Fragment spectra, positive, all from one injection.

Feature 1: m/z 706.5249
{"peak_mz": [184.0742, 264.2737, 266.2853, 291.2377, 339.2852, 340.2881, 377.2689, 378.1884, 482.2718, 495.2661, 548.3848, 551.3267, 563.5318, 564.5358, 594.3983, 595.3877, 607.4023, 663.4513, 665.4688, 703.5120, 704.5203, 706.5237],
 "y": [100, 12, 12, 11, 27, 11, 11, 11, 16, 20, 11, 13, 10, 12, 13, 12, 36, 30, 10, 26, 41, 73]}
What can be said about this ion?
Not annotated. RT = 11.1 min

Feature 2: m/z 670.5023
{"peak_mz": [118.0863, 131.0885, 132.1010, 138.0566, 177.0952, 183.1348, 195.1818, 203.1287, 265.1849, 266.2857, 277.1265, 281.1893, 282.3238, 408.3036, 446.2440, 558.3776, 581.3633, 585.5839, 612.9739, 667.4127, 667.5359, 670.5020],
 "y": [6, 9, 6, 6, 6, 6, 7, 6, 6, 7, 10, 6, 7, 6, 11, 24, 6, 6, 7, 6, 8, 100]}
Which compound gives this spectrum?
By mass alone: 118.0863 C5H12NO2+. RT = 12.0 min

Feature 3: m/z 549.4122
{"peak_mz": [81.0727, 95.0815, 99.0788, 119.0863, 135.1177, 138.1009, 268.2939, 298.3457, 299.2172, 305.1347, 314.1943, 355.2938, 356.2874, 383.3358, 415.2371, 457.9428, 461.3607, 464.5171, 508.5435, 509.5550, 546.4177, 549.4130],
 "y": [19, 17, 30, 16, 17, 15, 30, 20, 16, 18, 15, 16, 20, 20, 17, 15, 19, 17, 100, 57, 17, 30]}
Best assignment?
By mass alone: 135.1177 C10H15+, 119.0863 C9H11+. RT = 12.5 min

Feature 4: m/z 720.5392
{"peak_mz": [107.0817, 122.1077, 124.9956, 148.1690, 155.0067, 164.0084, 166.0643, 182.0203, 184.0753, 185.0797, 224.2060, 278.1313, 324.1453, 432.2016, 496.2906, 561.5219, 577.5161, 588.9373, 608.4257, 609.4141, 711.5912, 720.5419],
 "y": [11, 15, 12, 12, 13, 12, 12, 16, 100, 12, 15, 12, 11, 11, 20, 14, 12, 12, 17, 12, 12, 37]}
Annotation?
Tentative formulas, best first: C42H74NO8+ 0.39. RT = 12.6 min

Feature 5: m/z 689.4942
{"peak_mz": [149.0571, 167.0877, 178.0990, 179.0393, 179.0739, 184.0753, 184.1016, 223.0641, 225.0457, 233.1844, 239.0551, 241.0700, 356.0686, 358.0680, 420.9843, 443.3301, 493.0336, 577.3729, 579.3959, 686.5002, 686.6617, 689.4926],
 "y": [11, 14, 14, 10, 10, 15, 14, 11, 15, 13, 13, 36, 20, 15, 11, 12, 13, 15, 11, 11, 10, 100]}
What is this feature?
Not annotated. RT = 12.9 min

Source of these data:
Source given for the study: Pseudomonas aeruginosa group
Instrument: maXis
Study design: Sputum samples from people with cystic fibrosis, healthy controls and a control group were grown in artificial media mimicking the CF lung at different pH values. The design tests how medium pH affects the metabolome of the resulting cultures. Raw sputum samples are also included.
Sample metadata: health: cystic fibrosis; material: sputum (uncultured)
Study: WinCF pH Experiments
